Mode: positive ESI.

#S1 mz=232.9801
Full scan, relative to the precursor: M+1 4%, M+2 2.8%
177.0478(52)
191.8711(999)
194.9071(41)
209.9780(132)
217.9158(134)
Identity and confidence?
Reads as inorganic or metal-containing ion. A better scan would help confirm this. (p = 0.78). tR 2.3 min. CE 35.

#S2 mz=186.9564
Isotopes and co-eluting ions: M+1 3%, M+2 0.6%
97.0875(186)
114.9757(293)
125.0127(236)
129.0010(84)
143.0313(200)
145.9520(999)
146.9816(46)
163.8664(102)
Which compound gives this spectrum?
Reads as inorganic or metal-containing ion. (p = 0.80). tR 2.4 min. CE 35.

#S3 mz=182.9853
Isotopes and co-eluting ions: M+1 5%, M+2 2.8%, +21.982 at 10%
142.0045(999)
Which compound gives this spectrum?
Reads as inorganic or metal-containing ion. A better scan would help confirm this. (p = 0.78). tR 2.4 min. CE 35.

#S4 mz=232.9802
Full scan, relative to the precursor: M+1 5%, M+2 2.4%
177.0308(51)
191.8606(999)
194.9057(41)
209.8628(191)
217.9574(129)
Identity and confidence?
Reads as inorganic or metal-containing ion. A better scan would help confirm this. (p = 0.78). tR 2.4 min. CE 35.

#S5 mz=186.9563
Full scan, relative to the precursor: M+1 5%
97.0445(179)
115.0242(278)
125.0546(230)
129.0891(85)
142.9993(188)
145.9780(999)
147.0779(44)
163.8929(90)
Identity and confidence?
Reads as inorganic or metal-containing ion. A better scan would help confirm this. (p = 0.78). tR 2.4 min. CE 35.

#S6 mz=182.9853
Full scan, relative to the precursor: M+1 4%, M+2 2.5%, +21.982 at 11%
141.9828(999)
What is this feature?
Reads as inorganic or metal-containing ion. (p = 0.80). tR 2.4 min. CE 35.

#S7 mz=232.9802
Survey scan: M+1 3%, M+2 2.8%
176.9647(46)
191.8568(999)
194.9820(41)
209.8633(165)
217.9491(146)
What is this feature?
Reads as inorganic or metal-containing ion. A better scan would help confirm this. (p = 0.78). tR 2.4 min. CE 35.

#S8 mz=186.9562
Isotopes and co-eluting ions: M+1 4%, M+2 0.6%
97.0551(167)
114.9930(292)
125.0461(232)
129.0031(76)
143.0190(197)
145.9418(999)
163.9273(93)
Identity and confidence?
Reads as inorganic or metal-containing ion. A better scan would help confirm this. (p = 0.78). tR 2.4 min. CE 35.

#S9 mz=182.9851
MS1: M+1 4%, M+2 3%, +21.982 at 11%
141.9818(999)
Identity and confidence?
Reads as inorganic or metal-containing ion. A better scan would help confirm this. (p = 0.78). tR 2.4 min. CE 35.

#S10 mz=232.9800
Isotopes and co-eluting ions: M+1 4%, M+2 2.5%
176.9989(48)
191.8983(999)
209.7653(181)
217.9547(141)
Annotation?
Reads as inorganic or metal-containing ion. (p = 0.80). tR 2.4 min. CE 35.

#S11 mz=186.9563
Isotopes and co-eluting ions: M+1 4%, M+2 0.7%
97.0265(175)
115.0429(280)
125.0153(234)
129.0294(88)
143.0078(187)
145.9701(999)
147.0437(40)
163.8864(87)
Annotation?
Reads as inorganic or metal-containing ion. A better scan would help confirm this. (p = 0.78). tR 2.5 min. CE 35.

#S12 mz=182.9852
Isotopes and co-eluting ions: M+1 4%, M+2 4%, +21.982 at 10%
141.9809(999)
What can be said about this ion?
Reads as inorganic or metal-containing ion. A better scan would help confirm this. (p = 0.78). tR 2.5 min. CE 35.

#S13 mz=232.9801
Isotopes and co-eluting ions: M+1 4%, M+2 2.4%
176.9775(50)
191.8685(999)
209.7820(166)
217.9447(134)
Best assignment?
Reads as inorganic or metal-containing ion. A better scan would help confirm this. (p = 0.78). tR 2.5 min. CE 35.

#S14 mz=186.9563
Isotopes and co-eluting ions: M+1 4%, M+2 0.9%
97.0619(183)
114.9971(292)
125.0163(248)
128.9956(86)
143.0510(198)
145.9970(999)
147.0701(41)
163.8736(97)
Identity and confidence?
Reads as inorganic or metal-containing ion. A better scan would help confirm this. (p = 0.78). tR 2.5 min. CE 35.

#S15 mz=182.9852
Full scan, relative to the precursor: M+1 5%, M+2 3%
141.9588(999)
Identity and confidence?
Reads as inorganic or metal-containing ion. A better scan would help confirm this. (p = 0.78). tR 2.5 min. CE 35.

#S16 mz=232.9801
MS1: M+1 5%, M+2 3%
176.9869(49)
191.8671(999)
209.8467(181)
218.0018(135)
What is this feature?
Reads as inorganic or metal-containing ion. (p = 0.80). tR 2.5 min. CE 35.

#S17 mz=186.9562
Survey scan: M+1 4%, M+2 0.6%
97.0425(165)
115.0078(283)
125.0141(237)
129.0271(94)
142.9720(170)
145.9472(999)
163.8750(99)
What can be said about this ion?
Reads as inorganic or metal-containing ion. A better scan would help confirm this. (p = 0.78). tR 2.5 min. CE 35.

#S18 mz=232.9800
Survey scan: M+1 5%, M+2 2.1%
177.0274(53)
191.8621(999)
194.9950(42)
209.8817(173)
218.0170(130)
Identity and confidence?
Reads as inorganic or metal-containing ion. (p = 0.80). tR 2.6 min. CE 35.

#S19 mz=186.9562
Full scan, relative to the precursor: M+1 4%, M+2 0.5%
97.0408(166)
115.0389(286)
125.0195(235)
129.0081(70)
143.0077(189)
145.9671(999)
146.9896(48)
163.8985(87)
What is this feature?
Reads as inorganic or metal-containing ion. A better scan would help confirm this. (p = 0.78). tR 2.6 min. CE 35.

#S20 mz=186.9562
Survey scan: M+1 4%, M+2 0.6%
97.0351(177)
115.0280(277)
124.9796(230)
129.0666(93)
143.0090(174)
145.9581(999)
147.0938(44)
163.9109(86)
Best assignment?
Reads as inorganic or metal-containing ion. A better scan would help confirm this. (p = 0.78). tR 2.6 min. CE 35.

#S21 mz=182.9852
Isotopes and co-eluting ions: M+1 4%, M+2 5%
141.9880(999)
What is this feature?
Reads as inorganic or metal-containing ion. A better scan would help confirm this. (p = 0.78). tR 2.6 min. CE 35.

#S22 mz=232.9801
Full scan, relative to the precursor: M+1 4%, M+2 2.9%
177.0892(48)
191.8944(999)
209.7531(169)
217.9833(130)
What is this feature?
Reads as inorganic or metal-containing ion. A better scan would help confirm this. (p = 0.78). tR 2.6 min. CE 35.

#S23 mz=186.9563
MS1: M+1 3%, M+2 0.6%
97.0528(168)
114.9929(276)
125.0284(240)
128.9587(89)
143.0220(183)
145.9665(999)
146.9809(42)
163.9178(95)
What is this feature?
Reads as inorganic or metal-containing ion. A better scan would help confirm this. (p = 0.78). tR 2.7 min. CE 35.

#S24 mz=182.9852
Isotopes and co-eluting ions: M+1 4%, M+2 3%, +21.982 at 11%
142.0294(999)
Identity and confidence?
Reads as inorganic or metal-containing ion. A better scan would help confirm this. (p = 0.78). tR 2.7 min. CE 35.

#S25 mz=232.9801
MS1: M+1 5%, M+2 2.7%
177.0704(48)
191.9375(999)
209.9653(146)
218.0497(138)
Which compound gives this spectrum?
Reads as inorganic or metal-containing ion. (p = 0.80). tR 2.7 min. CE 35.

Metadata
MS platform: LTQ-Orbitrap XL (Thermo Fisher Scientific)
Sample metadata: a blank or control run
Dataset: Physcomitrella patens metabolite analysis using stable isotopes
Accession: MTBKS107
